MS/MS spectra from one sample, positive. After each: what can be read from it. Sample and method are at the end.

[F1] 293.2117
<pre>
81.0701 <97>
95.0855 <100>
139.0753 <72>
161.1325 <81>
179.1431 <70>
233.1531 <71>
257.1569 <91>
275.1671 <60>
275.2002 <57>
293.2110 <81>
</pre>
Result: Mass differences fit H2O to 275.2002. Fragments with one fitting formula: 161.1325 C12H17+, 95.0855 C7H11+, 81.0701 C6H9+. No confident formula. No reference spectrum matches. Retention time: 2.8 min.

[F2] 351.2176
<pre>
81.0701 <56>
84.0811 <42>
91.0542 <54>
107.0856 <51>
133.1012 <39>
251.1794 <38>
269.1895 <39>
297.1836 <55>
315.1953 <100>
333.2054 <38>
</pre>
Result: Fragments with one fitting formula: 107.0856 C8H11+, 91.0542 C7H7+, 84.0811 C5H10N+, 81.0701 C6H9+. No confident formula. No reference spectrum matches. Retention time: 2.8 min.

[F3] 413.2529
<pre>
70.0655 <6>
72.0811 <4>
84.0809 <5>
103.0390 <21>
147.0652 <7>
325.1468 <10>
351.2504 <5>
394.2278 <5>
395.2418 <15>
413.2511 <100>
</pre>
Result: Mass differences fit H2O to 395.2418. Fragments with one fitting formula: 103.0390 C4H7O3+, 84.0809 C5H10N+, 72.0811 C4H10N+, 70.0655 C4H8N+. No confident formula. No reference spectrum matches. Retention time: 2.9 min.

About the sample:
Sample origin: Mus musculus
Instrument: Q Exactive
Study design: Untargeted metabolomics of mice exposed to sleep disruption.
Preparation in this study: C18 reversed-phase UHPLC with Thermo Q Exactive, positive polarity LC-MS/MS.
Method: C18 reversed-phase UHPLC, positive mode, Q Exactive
Strain: C57BL/6N
Treatment: sleep disruption (group not specified)
Data set: ONR MouseStudy
Repository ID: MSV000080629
